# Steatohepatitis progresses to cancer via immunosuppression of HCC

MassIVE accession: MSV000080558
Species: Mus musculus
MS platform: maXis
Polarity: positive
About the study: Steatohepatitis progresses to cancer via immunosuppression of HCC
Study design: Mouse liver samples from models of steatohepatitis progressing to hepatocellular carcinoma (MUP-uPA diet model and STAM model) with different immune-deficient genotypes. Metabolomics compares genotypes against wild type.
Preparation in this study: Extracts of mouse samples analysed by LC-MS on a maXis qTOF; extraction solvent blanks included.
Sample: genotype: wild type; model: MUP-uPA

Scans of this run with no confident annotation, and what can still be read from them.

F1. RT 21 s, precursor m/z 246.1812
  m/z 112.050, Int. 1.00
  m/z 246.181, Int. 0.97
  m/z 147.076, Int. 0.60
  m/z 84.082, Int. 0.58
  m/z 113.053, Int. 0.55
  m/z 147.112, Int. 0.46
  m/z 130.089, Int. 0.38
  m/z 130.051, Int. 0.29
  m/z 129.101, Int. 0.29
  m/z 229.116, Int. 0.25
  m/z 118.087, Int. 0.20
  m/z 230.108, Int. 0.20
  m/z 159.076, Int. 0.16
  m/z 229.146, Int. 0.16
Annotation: Tentative composition C11H24N3O3+.

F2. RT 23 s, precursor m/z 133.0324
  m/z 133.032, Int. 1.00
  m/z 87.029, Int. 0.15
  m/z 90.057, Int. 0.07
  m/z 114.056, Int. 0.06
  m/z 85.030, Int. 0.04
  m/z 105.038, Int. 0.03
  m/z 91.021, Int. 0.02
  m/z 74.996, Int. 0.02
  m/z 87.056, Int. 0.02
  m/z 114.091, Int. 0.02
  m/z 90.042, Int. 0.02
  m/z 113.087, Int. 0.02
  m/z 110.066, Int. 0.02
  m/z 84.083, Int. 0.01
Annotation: Ion formula C5H9O2S+; adduct and structure open. This scan alone may not settle the call.

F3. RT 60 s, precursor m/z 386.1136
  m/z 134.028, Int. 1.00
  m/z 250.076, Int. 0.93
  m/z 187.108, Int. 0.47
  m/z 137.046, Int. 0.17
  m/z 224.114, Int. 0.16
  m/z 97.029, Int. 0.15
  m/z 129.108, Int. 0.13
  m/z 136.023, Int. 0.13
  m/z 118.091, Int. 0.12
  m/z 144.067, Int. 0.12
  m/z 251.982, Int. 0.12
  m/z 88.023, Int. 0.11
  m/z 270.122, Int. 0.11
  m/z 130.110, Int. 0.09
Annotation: Likely NC(CCSCC1OC(n2cnc3c(O)ncnc32)C(O)C1O)C(=O)O (C14H19N5O6S, [M+H]+). Likely class: 5'-deoxyribonucleosides. Estimated probability 0.82.
Ranked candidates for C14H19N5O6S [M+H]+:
NC(CCSCC1OC(n2cnc3c(O)ncnc32)C(O)C1O)C(=O)O 82%
none of these 18%
Peaks:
88.023 = C3H6NS+
97.029 = C5H5O2+
134.028 = C4H8NO2S+
137.046 = C5H5N4O+
144.067 = C6H10NO3+
187.108 = C8H15N2O3+
270.122 = C12H18N2O5+•
